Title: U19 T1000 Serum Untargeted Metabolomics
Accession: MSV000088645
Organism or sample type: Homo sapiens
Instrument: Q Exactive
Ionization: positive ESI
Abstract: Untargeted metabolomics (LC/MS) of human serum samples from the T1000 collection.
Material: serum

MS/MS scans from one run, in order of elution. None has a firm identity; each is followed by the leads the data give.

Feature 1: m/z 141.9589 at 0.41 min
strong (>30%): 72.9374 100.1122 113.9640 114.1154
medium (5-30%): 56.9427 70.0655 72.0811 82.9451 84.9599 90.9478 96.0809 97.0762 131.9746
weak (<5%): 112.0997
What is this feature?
Likely inorganic or metal-containing ion.

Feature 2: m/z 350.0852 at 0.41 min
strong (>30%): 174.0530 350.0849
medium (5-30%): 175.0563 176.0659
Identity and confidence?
[M+Na]+ of C14H17NO8; probably Acetaminophen glucuronide, CC(=O)Nc1ccc(OC2OC(C(=O)O)C(O)C(O)C2O)cc1 or a near isomer.
Structure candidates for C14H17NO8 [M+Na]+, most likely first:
  Acetaminophen glucuronide, CC(=O)Nc1ccc(OC2OC(C(=O)O)C(O)C(O)C2O)cc1 (0.75)
  CC(=O)Nc1ccccc1OC1OC(C(=O)O)C(O)C(O)C1O (0.06)
  something else (0.19)
Peak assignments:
  174.0530 C8H9NNaO2+ (loss of C6H8O6)
  350.0849 precursor

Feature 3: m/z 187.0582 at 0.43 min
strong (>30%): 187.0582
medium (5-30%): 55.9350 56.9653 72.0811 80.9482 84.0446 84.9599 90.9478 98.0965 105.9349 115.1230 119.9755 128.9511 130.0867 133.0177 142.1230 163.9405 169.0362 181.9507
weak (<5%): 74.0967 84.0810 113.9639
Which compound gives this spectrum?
By mass alone: 84.0446 C4H6NO+. Possible markers: 84.0446 (glutamate or glutamine fragment).

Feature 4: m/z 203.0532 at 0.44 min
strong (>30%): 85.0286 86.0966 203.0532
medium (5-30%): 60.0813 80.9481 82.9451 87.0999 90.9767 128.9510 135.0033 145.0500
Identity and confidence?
No annotation.

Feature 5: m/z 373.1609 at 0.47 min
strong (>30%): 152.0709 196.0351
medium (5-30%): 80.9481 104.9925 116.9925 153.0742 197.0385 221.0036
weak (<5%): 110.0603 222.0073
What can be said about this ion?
Ion C16H25N2O8+, likely [M+NH4]+ of C16H21NO8; structure open.
Structure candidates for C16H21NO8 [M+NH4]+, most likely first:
  CCOC(=O)C1OC(Oc2ccc(NC(C)=O)cc2)C(O)C(O)C1O (in silico) (0.15)
  CC(=O)Nc1ccc(OC2OC(COC(C)=O)C(O)C(O)C2O)cc1 (0.07)
  something else (0.78)
Peak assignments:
  110.0603 C6H8NO+
  116.9925 C2HN2O4+
  152.0709 C8H10NO2+
  221.0036 C5H5N2O8+ (loss of C11H20)

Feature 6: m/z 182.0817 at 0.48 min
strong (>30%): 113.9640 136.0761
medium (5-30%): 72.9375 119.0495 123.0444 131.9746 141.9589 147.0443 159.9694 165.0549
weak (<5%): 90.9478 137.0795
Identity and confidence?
The ion is C9H12NO3+. Some main peaks are unassigned, so the spectrum may be mixed.

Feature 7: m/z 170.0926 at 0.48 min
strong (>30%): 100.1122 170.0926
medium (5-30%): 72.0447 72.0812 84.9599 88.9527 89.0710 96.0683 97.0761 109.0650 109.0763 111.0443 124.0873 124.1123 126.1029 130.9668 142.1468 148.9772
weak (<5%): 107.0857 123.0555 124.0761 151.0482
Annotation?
The ion is C7H12N3O2+. Some main peaks are unassigned, so the spectrum may be mixed.

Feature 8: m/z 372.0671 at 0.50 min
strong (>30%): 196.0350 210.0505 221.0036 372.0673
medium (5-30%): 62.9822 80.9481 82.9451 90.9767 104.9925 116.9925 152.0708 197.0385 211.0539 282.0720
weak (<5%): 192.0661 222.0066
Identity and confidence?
Formula candidates: C15H19NO6PS+, score 0.63; C16H19ClNO5S+, score 0.09. If right, neutral C15H18NO6PS, [M+H]+. Under C15H19NO6PS+: peaks explained: 221.0036 C7H10O4PS+, 192.0661 C10H10NO3+, 152.0708 C8H10NO2+. Neutral losses: C6H8O6 to 196.0350.

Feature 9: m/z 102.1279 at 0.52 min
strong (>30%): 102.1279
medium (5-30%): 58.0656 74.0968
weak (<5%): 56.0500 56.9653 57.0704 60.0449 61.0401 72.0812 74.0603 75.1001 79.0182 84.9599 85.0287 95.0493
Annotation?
[M+H]+ of C6H15N, probably Triethylamine, CCN(CC)CC. A better scan would help confirm this.
Structure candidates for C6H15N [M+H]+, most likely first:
  Triethylamine, CCN(CC)CC (0.71)
  something else (0.29)
Peak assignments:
  57.0704 C4H9+ (loss of C2H7N)
  58.0656 C3H8N+ (loss of C3H8)
  72.0812 C4H10N+ (loss of C2H6)
  74.0968 C4H12N+ (loss of C2H4)
  102.1279 precursor

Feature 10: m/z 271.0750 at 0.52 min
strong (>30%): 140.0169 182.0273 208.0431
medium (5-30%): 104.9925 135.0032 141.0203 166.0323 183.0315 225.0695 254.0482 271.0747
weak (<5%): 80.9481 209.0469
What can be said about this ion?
[M+H]+ of C11H14N2O4S, probably 3-(Cystein-S-yl)paracetamol, CC(=O)Nc1ccc(O)c(SCC(N)C(=O)O)c1.
Structure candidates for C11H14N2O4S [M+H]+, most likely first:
  3-(Cystein-S-yl)paracetamol, CC(=O)Nc1ccc(O)c(SCC(N)C(=O)O)c1 (0.75)
  something else (0.25)
Peak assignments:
  140.0169 C6H6NOS+ (loss of C5H9NO3)
  166.0323 C8H8NOS+ (loss of C3H7NO3)
  182.0273 C8H8NO2S+ (loss of C3H7NO2)
  208.0431 C10H10NO2S+ (loss of CH5NO2)
  225.0695 C10H13N2O2S+ (loss of CH2O2)
  254.0482 C11H12NO4S+ (loss of NH3)
  271.0747 precursor

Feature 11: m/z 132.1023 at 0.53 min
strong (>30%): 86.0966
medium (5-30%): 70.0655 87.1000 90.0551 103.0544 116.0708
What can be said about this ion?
[M+H]+ of C6H13NO2; a weak lead is Leucine, CC(C)CC(N)C(=O)O or something close to it.
Structure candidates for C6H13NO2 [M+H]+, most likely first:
  Leucine, CC(C)CC(N)C(=O)O (0.69)
  Isoleucine, CCC(C)C(N)C(=O)O (0.03)
  something else (0.28)
Peak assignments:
  70.0655 C4H8N+ (loss of C2H6O2)
  86.0966 C5H12N+ (loss of CH2O2)
  90.0551 C3H8NO2+ (loss of C3H6)
  116.0708 C5H10NO2+ (loss of CH4)

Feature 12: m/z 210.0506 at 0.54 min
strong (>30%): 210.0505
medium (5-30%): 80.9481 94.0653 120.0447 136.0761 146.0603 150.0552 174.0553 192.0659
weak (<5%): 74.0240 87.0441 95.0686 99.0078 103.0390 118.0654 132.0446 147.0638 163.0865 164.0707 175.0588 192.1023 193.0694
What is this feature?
By mass alone: 99.0078 C4H3O3+, 87.0441 C4H7O2+, 74.0240 C2H4NO2+.

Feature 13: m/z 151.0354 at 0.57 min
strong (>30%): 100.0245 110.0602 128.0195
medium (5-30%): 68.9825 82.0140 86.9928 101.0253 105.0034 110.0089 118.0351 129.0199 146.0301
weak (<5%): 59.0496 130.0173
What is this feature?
Reads as magnesium adduct ion (MgC5H7N2O2+). A better scan would help confirm this.

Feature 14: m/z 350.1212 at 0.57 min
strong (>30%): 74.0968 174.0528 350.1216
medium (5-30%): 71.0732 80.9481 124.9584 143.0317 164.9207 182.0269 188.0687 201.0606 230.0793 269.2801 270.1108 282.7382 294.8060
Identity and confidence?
Tentative composition C15H21NNaO7+. A better scan would help confirm this.
Peak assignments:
  74.0968 C4H12N+
  143.0317 C4H8NaO4+
  174.0528 C8H9NNaO2+ (loss of C7H12O5)
  188.0687 C9H11NNaO2+ (loss of C6H10O5)
  230.0793 C11H13NNaO3+ (loss of C4H8O4)
  270.1108 C14H17NNaO3+ (loss of CH4O4)
  350.1216 precursor

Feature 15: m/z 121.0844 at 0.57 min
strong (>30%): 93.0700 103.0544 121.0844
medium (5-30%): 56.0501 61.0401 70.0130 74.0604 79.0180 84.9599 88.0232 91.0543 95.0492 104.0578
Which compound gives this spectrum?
The ion is C8H10N+. What was isolated is the M+1 isotope of that ion.

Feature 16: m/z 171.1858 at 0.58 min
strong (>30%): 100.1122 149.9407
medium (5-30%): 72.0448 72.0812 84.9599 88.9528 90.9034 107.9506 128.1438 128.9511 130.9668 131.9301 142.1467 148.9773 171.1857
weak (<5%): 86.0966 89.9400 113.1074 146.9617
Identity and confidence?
Ion C10H23N2+, likely [M+H]+ of C10H22N2; structure open. Some main peaks are unassigned, so the spectrum may be mixed.

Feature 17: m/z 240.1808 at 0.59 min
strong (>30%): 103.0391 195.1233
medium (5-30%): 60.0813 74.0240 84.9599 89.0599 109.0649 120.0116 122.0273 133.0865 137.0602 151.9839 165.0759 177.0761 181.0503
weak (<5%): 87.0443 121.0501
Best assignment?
Ion C10H26NO5+, likely [M+NH4]+ of C10H22O5; structure open. A better scan would help confirm this.
Structure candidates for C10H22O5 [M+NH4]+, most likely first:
  3,6,9,12-Tetraoxatetradecan-1-ol, CCOCCOCCOCCOCCO (0.34)
  something else (0.66)
Peak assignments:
  87.0443 C4H7O2+ (loss of C6H19NO3)
  89.0599 C4H9O2+ (loss of C6H17NO3)
  103.0391 C4H7O3+ (loss of C6H19NO2)
  109.0649 C7H9O+ (loss of C3H17NO4)
  121.0501 C4H9O4+ (loss of C6H17NO)
  195.1233 C8H19O5+ (loss of C2H7N)

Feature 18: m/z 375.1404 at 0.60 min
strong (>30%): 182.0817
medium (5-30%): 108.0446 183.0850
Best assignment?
[M+NH4]+ of C15H19NO9; a weak lead is COc1cc(NC(C)=O)ccc1OC1OC(C(=O)O)C(O)C(O)C1O or something close to it.
Structure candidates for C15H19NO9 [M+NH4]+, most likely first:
  COc1cc(NC(C)=O)ccc1OC1OC(C(=O)O)C(O)C(O)C1O (0.62)
  COc1ccc(NC(C)=O)cc1OC1OC(C(=O)O)C(O)C(O)C1O (in silico) (0.05)
  something else (0.33)
Peak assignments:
  108.0446 C6H6NO+
  182.0817 C9H12NO3+ (loss of C6H11NO6)

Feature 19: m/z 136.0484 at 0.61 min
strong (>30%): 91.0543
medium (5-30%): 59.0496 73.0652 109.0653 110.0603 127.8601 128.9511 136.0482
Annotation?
Tentative composition C4H7N3NaO+. Another ion of the same compound would help confirm this.

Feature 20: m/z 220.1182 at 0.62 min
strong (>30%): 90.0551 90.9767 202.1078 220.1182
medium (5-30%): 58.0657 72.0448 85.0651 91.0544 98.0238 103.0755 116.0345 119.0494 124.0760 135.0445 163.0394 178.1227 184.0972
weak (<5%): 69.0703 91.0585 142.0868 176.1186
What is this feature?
[M+H]+ of C9H17NO5, probably pantothenic acid, CC(C)(CO)C(O)C(=O)NCCC(=O)O. Class: Organooxygen compounds.
Structure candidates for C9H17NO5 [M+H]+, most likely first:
  pantothenic acid, CC(C)(CO)C(O)C(=O)NCCC(=O)O (0.86)
  something else (0.14)
Peak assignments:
  58.0657 C3H8N+ (loss of C6H10O5)
  69.0703 C5H9+ (loss of C4H9NO5)
  72.0448 C3H6NO+ (loss of C6H12O4)
  85.0651 C5H9O+ (loss of C4H9NO4)
  90.0551 C3H8NO2+ (loss of C6H10O3)
  91.0544 C7H7+ (loss of C2H11NO5)
  98.0238 C4H4NO2+ (loss of C5H14O3)
  103.0755 C5H11O2+ (loss of C4H7NO3)
  116.0345 C4H6NO3+ (loss of C5H12O2)
  119.0494 C8H7O+ (loss of CH11NO4)
  124.0760 C7H10NO+ (loss of C2H8O4)
  135.0445 C8H7O2+ (loss of CH11NO3)
  142.0868 C7H12NO2+ (loss of C2H6O3)
  184.0972 C9H14NO3+ (loss of 2 H2O)
  202.1078 C9H16NO4+ (loss of H2O)
  220.1182 precursor

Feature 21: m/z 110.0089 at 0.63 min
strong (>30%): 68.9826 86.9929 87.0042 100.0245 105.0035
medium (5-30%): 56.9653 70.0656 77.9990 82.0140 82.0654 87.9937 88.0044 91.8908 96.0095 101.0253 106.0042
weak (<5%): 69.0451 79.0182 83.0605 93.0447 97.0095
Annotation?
Reads as magnesium adduct ion (MgC3H4NO2+).

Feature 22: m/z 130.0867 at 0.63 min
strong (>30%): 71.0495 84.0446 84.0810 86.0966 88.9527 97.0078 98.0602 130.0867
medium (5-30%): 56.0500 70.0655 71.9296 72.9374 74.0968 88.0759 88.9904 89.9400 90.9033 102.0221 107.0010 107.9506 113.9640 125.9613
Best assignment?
Ion C6H12NO2+, likely [M+H]+ of C6H11NO2; structure open.
Peak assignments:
  56.0500 C3H6N+ (loss of C3H6O2)
  70.0655 C4H8N+ (loss of C2H4O2)
  71.0495 C4H7O+ (loss of C2H5NO)
  74.0968 C4H12N+ (loss of C2O2)
  84.0446 C4H6NO+ (loss of C2H6O)
  84.0810 C5H10N+ (loss of CH2O2)
  86.0966 C5H12N+ (loss of CO2)
  88.0759 C4H10NO+ (loss of C2H2O)
  98.0602 C5H8NO+ (loss of CH4O)
  130.0867 precursor
